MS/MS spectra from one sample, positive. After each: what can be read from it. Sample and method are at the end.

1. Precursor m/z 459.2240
dominant [above 30% of base peak] | 109.101 [C8H13+] / 135.117 [C10H15+] / 175.148 [C13H19+] / 193.159 [C13H21O+] / 211.169 [C13H23O2+]
intermediate [10-30%] | 119.086 [C9H11+] / 165.091 [C10H13O2+]
minor [below 10%] | 95.086 [C7H11+] / 133.101 [C10H13+] / 137.097 [C9H13O+]
Call: [M+H]+ of C22H34O10; a weak lead is CC1=CC(=O)CC(C)(C)C1CCC(C)OC1OC(COC(=O)CC(=O)O)C(O)C(O)C1O or something close to it. Class: Fatty Acyls. Eluted at 5.2 min.
Ranked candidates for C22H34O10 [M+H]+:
CC1=CC(=O)CC(C)(C)C1CCC(C)OC1OC(COC(=O)CC(=O)O)C(O)C(O)C1O (70%)
none of these (30%)

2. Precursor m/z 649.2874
dominant [above 30% of base peak] | 434.207 [C25H28N3O4+] / 460.187 [C26H26N3O5+]
intermediate [10-30%] | 478.198 [C26H28N3O6+] / 492.212 [C27H30N3O6+] / 599.249 [C33H35N4O7+]
minor [below 10%] | 169.086 [C9H13O3+] / 177.054 [C10H9O3+] / 581.237 / 617.262 [C33H37N4O8+] / 649.281 [precursor]
Call: Best ion formula, uncertain: C34H41N4O9+. This scan alone may not settle the call. Eluted at 5.3 min.

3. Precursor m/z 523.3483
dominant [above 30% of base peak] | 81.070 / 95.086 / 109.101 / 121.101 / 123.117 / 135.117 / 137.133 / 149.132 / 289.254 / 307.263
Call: Small ions: 149.132 C11H17+, 137.133 C10H17+, 135.117 C10H15+, 123.117 C9H15+, 121.101 C9H13+, 109.101 C8H13+, 95.086 C7H11+, 81.070 C6H9+. Candidate ion formulas, none certain: C27H47N4O6+, score 0.12. Eluted at 5.3 min.

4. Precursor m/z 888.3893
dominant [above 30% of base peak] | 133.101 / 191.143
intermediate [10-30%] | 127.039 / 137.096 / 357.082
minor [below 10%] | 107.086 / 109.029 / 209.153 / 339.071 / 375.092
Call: Small ions: 133.101 C10H13+, 109.029 C6H5O2+. Eluted at 5.3 min.

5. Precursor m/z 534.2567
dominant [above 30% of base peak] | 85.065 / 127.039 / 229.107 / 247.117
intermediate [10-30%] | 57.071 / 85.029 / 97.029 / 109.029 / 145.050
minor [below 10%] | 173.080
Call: Small ions: 109.029 C6H5O2+, 97.029 C5H5O2+, 85.065 C5H9O+, 85.029 C4H5O2+. Eluted at 5.3 min.

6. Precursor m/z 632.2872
dominant [above 30% of base peak] | 467.221 / 485.232
intermediate [10-30%] | 162.022 / 179.049 / 233.059 / 321.152 [C18H25O3S+] / 357.148 [C16H25N2O5S+] / 364.194 [C20H30NO3S+] / 382.203
minor [below 10%] | 557.251 [C26H41N2O9S+]
Call: Best ion formula, uncertain: C28H46N3O11S+. Eluted at 5.4 min.

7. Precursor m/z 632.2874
dominant [above 30% of base peak] | 179.048 / 364.194 [C20H30NO3S+] / 467.219 [C26H31N2O6+] / 485.232 [C23H37N2O7S+]
intermediate [10-30%] | 162.022 [C5H8NO3S+] / 227.128 [C12H19O4+] / 233.059 / 382.204 [C20H32NO4S+] / 449.212 / 557.253 [C26H41N2O9S+]
Call: Best ion formula, uncertain: C28H46N3O11S+. Eluted at 5.4 min.

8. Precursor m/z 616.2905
dominant [above 30% of base peak] | 291.195 [C18H27O3+] / 451.226
intermediate [10-30%] | 273.185 [C18H25O2+] / 366.210 [C20H32NO3S+] / 400.166 [C15H30NO9S+] / 469.236
minor [below 10%] | 145.060 [C5H9N2O3+] / 268.087 [C18H10N3+] / 349.183 [C20H29O3S+] / 382.155 [C15H28NO8S+]
Call: Best ion formula, uncertain: C28H46N3O10S+. Eluted at 5.4 min.

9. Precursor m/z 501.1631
dominant [above 30% of base peak] | 177.054 [C10H9O3+] / 207.065 [C11H11O4+]
intermediate [10-30%] | 73.029 [C3H5O2+]
minor [below 10%] | 57.034 [C3H5O+] / 109.102 [C8H13+] / 127.040 / 163.038 [C9H7O3+] / 175.039 [C10H7O3+] / 339.108 [C16H19O8+] / 369.119 [C17H21O9+]
Call: Likely Arillatose B, COc1cc(C=CC(=O)OCC2OC(OC3(CO)OC(CO)C(O)C3O)C(O)C(O)C2O)ccc1O or a close isomer (C22H30O14, [M+H-H2O]+). Eluted at 5.4 min.

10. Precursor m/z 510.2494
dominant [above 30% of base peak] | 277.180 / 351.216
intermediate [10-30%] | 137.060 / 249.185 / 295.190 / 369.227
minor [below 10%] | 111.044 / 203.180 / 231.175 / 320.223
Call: Candidate ion formulas, none certain: C29H36NO7+, score 0.88. The first would be C29H35NO7 as [M+H]+. Assuming C29H36NO7+: fragment formulas: 351.216 C20H31O5+, 295.190 C17H27O4+, 277.180 C17H25O3+, 249.185 C16H25O2+, 231.175 C16H23O+, 137.060 C8H9O2+, 111.044 C6H7O2+. Eluted at 5.5 min.

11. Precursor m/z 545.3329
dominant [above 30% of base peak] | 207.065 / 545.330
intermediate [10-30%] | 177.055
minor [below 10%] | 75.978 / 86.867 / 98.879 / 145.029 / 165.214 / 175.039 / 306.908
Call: Candidate ion formulas, none certain: C29H45N4O6+, score 0.12. Eluted at 5.5 min.

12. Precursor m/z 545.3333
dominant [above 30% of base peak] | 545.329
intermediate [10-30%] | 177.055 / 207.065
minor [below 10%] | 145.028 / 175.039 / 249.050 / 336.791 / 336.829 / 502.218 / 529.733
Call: Candidate ion formulas, none certain: C29H45N4O6+, score 0.11. Eluted at 5.5 min.

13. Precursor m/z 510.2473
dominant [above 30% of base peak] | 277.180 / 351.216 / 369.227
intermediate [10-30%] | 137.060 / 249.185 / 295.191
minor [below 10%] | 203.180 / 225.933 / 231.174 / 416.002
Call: Candidate ion formulas, none certain: C29H36NO7+, score 0.26; C27H37NNaO7+, score 0.14. Eluted at 5.5 min.

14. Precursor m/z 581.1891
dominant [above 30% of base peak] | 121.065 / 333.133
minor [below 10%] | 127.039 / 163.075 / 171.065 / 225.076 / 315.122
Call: Candidate ion formulas, none certain: C27H33O14+, score 0.41. Eluted at 5.5 min.

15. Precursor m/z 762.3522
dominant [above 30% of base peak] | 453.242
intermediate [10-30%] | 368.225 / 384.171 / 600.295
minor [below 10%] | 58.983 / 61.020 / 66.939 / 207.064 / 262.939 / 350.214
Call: Ion formula C35H56NO17+; adduct and structure open. This scan alone may not settle the call. Eluted at 5.5 min.

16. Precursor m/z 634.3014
dominant [above 30% of base peak] | 487.248 [C23H39N2O7S+]
intermediate [10-30%] | 179.049 / 285.126 / 291.195 [C18H27O3+] / 336.818 / 349.183 [C20H29O3S+] / 366.209 [C20H32NO3S+] / 367.193 [C20H31O4S+] / 469.237 / 559.268 [C26H43N2O9S+]
Call: Likely formula C28H47N3O11S ([M+H]+, ion C28H48N3O11S+). Eluted at 5.5 min.

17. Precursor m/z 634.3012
dominant [above 30% of base peak] | 469.236 / 487.247
intermediate [10-30%] | 179.048 [C5H11N2O3S+] / 285.127 / 291.197 [C18H27O3+] / 323.168 [C18H27O3S+] / 366.210 [C20H32NO3S+] / 367.194 [C20H31O4S+] / 559.267 [C26H43N2O9S+] / 634.294 [precursor]
Call: Likely formula C28H47N3O11S ([M+H]+, ion C28H48N3O11S+). Class: Carboxylic acids and derivatives. Eluted at 5.5 min.

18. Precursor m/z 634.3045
dominant [above 30% of base peak] | 487.247
intermediate [10-30%] | 162.022 [C5H8NO3S+] / 179.049 / 285.125 [C16H17N2O3+] / 291.196 [C18H27O3+] / 323.168 [C18H27O3S+] / 366.212 / 367.193 / 469.236 / 559.270 [C26H43N2O9S+]
Call: Likely formula C28H47N3O11S ([M+H]+, ion C28H48N3O11S+). Eluted at 5.5 min.

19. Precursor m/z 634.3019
dominant [above 30% of base peak] | 366.210 [C20H32NO3S+] / 469.236 / 487.247
intermediate [10-30%] | 162.022 / 179.049 / 291.196 [C18H27O3+] / 323.167 [C18H27O3S+] / 357.148 [C16H25N2O5S+] / 367.193 / 384.220 [C20H34NO4S+]
Call: Likely formula C28H47N3O11S ([M+H]+, ion C28H48N3O11S+). Eluted at 5.5 min.

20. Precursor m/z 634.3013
dominant [above 30% of base peak] | 366.209 [C20H32NO3S+] / 469.237 / 487.247
intermediate [10-30%] | 162.022 [C5H8NO3S+] / 179.048 [C5H11N2O3S+] / 291.195 [C18H27O3+] / 323.168 [C18H27O3S+] / 357.148 [C16H25N2O5S+] / 384.220 [C20H34NO4S+] / 559.268 [C26H43N2O9S+]
Call: Likely formula C28H47N3O11S ([M+H]+, ion C28H48N3O11S+). Eluted at 5.5 min.

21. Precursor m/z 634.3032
dominant [above 30% of base peak] | 366.210 [C20H32NO3S+] / 469.237 / 487.247
intermediate [10-30%] | 162.022 [C5H8NO3S+] / 179.048 [C5H11N2O3S+] / 291.195 [C18H27O3+] / 323.168 [C18H27O3S+] / 357.147 [C16H25N2O5S+] / 367.193 / 559.269 [C26H43N2O9S+]
Call: Likely formula C28H47N3O11S ([M+H]+, ion C28H48N3O11S+). Eluted at 5.6 min.

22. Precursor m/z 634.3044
dominant [above 30% of base peak] | 179.048 [C5H11N2O3S+] / 366.209 [C20H32NO3S+] / 384.221 [C20H34NO4S+] / 469.236 / 487.247
intermediate [10-30%] | 196.116 [C11H18NS+] / 233.059 / 299.143 / 323.168 [C18H27O3S+] / 394.205 [C21H32NO4S+]
Call: Likely formula C28H47N3O11S ([M+H]+, ion C28H48N3O11S+). Eluted at 5.6 min.

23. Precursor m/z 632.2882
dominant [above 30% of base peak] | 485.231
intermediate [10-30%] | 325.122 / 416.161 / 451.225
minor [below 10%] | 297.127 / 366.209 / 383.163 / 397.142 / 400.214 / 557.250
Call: Best ion formula, uncertain: C29H46NO14+. This scan alone may not settle the call. Much of the strong signal is not assigned to this ion. Eluted at 5.6 min.

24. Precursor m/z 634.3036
dominant [above 30% of base peak] | 179.048 / 366.209 [C20H32NO3S+] / 384.220 [C20H34NO4S+] / 394.204 [C21H32NO4S+] / 469.236 / 487.247
intermediate [10-30%] | 162.022 [C5H8NO3S+] / 233.060 / 299.143 / 559.268 [C26H43N2O9S+]
Call: Likely formula C28H47N3O11S ([M+H]+, ion C28H48N3O11S+). Eluted at 5.6 min.

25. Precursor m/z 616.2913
dominant [above 30% of base peak] | 451.226 / 469.236
intermediate [10-30%] | 291.195 [C18H27O3+] / 366.210 [C20H32NO3S+] / 384.220 [C20H34NO4S+] / 541.255 / 616.287 [precursor]
minor [below 10%] | 273.185 [C18H25O2+] / 400.166 [C15H30NO9S+] / 487.244 [C26H35N2O7+]
Call: Best ion formula, uncertain: C28H46N3O10S+. This scan alone may not settle the call. Eluted at 5.6 min.

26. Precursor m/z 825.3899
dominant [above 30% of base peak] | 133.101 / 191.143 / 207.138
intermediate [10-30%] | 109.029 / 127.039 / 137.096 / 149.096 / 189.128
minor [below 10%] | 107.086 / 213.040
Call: Small ions: 133.101 C10H13+, 109.029 C6H5O2+, 107.086 C8H11+. Eluted at 5.7 min.

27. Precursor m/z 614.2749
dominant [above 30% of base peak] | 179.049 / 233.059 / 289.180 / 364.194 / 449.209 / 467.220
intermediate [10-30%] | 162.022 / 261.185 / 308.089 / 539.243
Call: Mass differences fit C2H5NO2 to 539.243. Candidate ion formulas, none certain: C31H45NNaO8S+, score 0.10. Eluted at 5.7 min.

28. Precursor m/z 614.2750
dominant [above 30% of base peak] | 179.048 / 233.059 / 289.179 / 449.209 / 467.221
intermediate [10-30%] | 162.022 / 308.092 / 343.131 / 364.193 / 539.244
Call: Mass differences fit C2H5NO2 to 539.244. Eluted at 5.7 min.

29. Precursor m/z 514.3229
dominant [above 30% of base peak] | 215.128 [C11H19O4+]
intermediate [10-30%] | 259.153 / 303.179 / 479.283 [C23H43O10+]
minor [below 10%] | 89.060 [C4H9O2+] / 121.841 / 133.086 [C6H13O3+] / 326.096 / 347.207 / 391.231
Call: Likely formula C23H44O11 ([M+NH4]+, ion C23H48NO11+). Eluted at 5.7 min.
Ranked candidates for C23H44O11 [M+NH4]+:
O=C(O)CCCCCCCC(=O)OCCOCCOCCOCCOCCOCCOCCO (in silico) (15%)
O=C(CCCCCCCC(=O)OCCOCCOCCOCCO)OCCOCCOCCO (in silico) (7%)
none of these (78%)

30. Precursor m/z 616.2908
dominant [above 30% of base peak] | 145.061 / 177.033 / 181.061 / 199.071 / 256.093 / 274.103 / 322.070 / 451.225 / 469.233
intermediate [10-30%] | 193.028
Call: Best ion formula, uncertain: C27H47NNaO13+. This ion alone may not settle the call. Eluted at 5.7 min.

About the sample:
Organism or sample type: Chamaedorea metallica
Instrument: Orbitrap Fusion
Setting: botanical garden, adult live plants
Material: leaf
Study: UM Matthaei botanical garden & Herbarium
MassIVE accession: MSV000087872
